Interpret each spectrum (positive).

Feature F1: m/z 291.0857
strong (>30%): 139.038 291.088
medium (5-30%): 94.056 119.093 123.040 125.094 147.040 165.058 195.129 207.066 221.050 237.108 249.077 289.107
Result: [M+H]+ of C15H14O6; a weak lead is epicatechin, Oc1cc(O)c2c(c1)OC(c1ccc(O)c(O)c1)C(O)C2 or something close to it. RT = 120 s

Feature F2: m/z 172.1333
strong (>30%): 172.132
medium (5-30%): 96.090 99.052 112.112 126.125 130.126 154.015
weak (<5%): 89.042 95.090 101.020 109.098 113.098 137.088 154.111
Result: Ion C9H18NO2+, likely [M+H]+ of C9H17NO2; structure open. RT = 122 s

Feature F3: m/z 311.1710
strong (>30%): 311.172 [precursor]
medium (5-30%): 110.072 [C5H8N3+] 156.080 [C11H10N+] 156.105 224.068 [C9H10N3O4+ (loss of C5H13N)]
weak (<5%): 111.072 138.067 [C6H8N3O+] 157.084 161.000 198.036 202.140 226.060 265.173 293.174
Result: Ion C14H23N4O4+, likely [M+H]+ of C14H22N4O4; structure open. This scan alone may not settle the call. RT = 124 s

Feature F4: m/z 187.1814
strong (>30%): 170.153 [C10H20NO+ (loss of NH3)] 187.181 [precursor]
medium (5-30%): 171.158
weak (<5%): 81.067 95.071 99.078 116.108 [C6H14NO+ (loss of C4H9N)] 123.073 127.078 142.101 144.143 155.036 169.075 170.088
Result: Ion C10H23N2O+, likely [M+H]+ of C10H22N2O; structure open. This scan alone may not settle the call. RT = 124 s

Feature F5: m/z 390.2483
strong (>30%): 190.142 [C9H20NO3+]
medium (5-30%): 143.067 146.120 172.132 [C9H18NO2+] 178.090 187.185 188.128 [C9H18NO3+] 190.094 191.070 [C11H11O3+] 191.146 223.094 229.054 329.115 370.970
Result: Tentative composition C19H36NO7+. RT = 124 s.
Chance of each structure for C19H35NO7 [M+H]+: 0.09 CC(C)COC(=O)C(CCCO)N(C(=O)OC(C)(C)C)C(=O)OC(C)(C)C; 0.06 COCCC(C(=O)OC(C)(C)C)N(C(=O)OC(C)(C)C)C(=O)OC(C)(C)C; 0.06 CC(C)(C)OC(=O)C(CCCO)N(C(=O)OC(C)(C)C)C(=O)OC(C)(C)C; 0.79 not listed

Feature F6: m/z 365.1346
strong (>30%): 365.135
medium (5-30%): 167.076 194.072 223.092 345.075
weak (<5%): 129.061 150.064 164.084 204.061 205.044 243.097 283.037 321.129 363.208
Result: Tentative composition C20H22NaO5+. Another ion of the same compound would help confirm this. RT = 126 s

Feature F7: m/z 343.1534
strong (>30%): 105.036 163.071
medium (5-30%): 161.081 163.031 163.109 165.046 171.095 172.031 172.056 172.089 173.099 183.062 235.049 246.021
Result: Composition C20H23O5+; not identified further. Some main peaks are unassigned, so the spectrum may be mixed. RT = 126 s

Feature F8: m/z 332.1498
strong (>30%): 149.058 [C9H9O2+]
medium (5-30%): 137.056 137.069 149.020 149.094 150.073 151.044 167.065 169.042 196.100 281.131 285.134 314.118 330.196
Result: Composition C18H22NO5+; not identified further. This scan alone may not settle the call. RT = 128 s

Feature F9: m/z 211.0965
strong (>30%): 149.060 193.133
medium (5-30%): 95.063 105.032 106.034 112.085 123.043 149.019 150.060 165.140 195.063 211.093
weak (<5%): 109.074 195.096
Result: Composition C11H15O4+; not identified further. This scan alone may not settle the call. RT = 129 s

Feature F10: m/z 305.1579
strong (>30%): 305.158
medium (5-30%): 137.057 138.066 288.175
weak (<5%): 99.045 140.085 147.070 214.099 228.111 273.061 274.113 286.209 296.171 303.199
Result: Tentative composition C12H26NaO7+. Another ion of the same compound would help confirm this. RT = 129 s

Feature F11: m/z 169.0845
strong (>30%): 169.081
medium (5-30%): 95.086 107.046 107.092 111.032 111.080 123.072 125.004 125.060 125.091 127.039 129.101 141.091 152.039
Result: Neutral losses: CO to 141.091, C3H6 to 127.039, C2H2O3 to 95.086. RT = 130 s

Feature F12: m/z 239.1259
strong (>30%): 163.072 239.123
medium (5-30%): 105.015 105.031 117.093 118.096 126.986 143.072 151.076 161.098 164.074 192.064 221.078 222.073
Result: Composition C13H19O4+; not identified further. This scan alone may not settle the call. Some main peaks are unassigned, so the spectrum may be mixed. RT = 130 s

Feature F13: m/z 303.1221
strong (>30%): 137.061 [C8H9O2+]
medium (5-30%): 138.063 147.042 [C9H7O2+] 158.074 167.061 169.067 172.137 181.063 [C13H9O+] 186.999 188.057 239.186 267.111 273.111 [C16H17O4+ (loss of CH2O)] 301.190
Result: Tentative composition C17H19O5+. RT = 130 s

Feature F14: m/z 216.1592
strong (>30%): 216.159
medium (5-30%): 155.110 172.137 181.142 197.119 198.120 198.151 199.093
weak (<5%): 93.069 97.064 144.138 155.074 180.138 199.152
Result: Ion C11H22NO3+, likely [M+H]+ of C11H21NO3; structure open. RT = 131 s

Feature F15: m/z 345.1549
strong (>30%): 163.076 [C10H11O2+]
medium (5-30%): 86.099 88.042 105.029 [C2H5N2O3+] 113.047 156.072 163.052 164.077 185.082 327.169 343.113 343.137 343.191 345.155 [precursor]
Result: Ion C17H21N4O4+, likely [M+H]+ of C17H20N4O4; structure open. This scan alone may not settle the call. RT = 133 s.
Chance of each structure for C17H20N4O4 [M+H]+: 0.18 O=C(CC(=O)NC(Cc1cnc[nH]1)C(=O)O)NCCc1ccccc1 (in silico); 0.82 not listed

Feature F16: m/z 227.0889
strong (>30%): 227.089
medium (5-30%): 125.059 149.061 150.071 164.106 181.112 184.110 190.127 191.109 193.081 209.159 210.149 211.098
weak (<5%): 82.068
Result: Tentative composition C11H15O5+. This scan alone may not settle the call. RT = 134 s

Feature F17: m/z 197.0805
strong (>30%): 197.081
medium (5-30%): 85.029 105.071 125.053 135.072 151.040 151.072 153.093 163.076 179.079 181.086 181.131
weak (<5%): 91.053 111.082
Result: Ion C10H13O4+, likely [M+H]+ of C10H12O4; structure open. RT = 134 s

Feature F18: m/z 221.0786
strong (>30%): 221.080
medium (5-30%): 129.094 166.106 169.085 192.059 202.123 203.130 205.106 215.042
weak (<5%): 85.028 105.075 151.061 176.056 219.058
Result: Tentative composition C10H14NaO4+. Another ion of the same compound would help confirm this. RT = 135 s

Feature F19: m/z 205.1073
strong (>30%): 187.096 [C9H15O4+ (loss of H2O)]
medium (5-30%): 123.081 [C8H11O+ (loss of CH6O4)] 141.089 151.078 166.032 168.136 169.064 169.083 170.093 173.063 186.144 187.058 188.064 188.101
Result: Ion C9H17O5+, likely [M+H]+ of C9H16O5; structure open. This scan alone may not settle the call. RT = 135 s

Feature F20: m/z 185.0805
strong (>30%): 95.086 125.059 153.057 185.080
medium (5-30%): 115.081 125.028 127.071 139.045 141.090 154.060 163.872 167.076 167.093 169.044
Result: Ion C9H13O4+, likely [M+H]+ of C9H12O4; structure open. RT = 137 s

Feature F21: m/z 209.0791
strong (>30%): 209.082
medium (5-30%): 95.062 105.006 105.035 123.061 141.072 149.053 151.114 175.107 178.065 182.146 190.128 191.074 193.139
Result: Composition C11H13O4+; not identified further. This scan alone may not settle the call. Some main peaks are unassigned, so the spectrum may be mixed. RT = 138 s

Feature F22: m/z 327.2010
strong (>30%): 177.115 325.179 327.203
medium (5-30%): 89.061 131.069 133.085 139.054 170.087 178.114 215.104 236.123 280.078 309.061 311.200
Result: Tentative composition C14H31O8+. RT = 139 s

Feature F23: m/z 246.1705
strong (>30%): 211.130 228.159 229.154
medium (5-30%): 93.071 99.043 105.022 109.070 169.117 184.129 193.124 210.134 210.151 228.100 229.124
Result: Tentative composition C12H24NO4+. RT = 139 s

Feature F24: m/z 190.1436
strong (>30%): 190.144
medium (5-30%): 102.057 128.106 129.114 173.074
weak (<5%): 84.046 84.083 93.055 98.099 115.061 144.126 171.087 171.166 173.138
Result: Ion C9H20NO3+, likely [M+H]+ of C9H19NO3; structure open. RT = 140 s

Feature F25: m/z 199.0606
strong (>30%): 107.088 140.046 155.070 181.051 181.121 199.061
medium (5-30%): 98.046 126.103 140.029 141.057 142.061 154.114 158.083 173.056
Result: Ion C9H11O5+, likely [M+H]+ of C9H10O5; structure open. RT = 140 s

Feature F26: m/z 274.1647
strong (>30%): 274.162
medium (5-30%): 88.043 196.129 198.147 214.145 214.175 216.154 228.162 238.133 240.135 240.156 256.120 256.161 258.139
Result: Tentative composition C13H24NO5+. This scan alone may not settle the call. RT = 142 s

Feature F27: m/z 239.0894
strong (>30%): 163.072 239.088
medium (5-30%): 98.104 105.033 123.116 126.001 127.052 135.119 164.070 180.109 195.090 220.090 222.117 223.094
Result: Fragments with one fitting formula: 135.119 C10H15+. RT = 142 s

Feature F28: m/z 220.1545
strong (>30%): 220.154 [precursor]
medium (5-30%): 102.056 [C4H8NO2+] 132.067 [C5H10NO3+ (loss of C5H12O)] 160.131
weak (<5%): 91.061 105.024 129.935 133.063 142.126 166.096 183.172 186.147 201.116 202.142 [C10H20NO3+ (loss of H2O)]
Result: Ion C10H22NO4+, likely [M+H]+ of C10H21NO4; structure open. RT = 143 s

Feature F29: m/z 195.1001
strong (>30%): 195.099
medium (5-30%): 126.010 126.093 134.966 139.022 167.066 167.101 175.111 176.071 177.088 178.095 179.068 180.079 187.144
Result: Fragments with one fitting formula: 126.093 C7H12NO+. RT = 143 s

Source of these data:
Source: Homo sapiens
Mass spectrometer: maXis
Extract: 80% methanol
Clinical group: deceased
Method: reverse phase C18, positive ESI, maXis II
Material: skin swab
Treatment: decomposition of donor body outdoors
Project: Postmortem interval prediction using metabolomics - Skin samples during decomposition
